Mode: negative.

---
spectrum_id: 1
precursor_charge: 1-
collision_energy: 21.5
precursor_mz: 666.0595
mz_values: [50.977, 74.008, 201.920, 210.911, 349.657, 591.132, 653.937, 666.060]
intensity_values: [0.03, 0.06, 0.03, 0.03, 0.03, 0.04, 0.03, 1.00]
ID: Reads as inorganic or metal-containing ion. Eluted at 2.5 min.

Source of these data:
Sample origin: Solanum lycopersicum
MS platform: Thermo Q Exactive Plus Orbitrap
Study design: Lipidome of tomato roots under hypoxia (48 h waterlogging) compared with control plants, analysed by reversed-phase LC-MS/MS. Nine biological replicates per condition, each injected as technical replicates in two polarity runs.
Strain: Moneymaker
Treatment: control (no waterlogging)
Method: C30 reversed phase, negative mode
Extract: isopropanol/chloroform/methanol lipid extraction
Material: roots
Dataset: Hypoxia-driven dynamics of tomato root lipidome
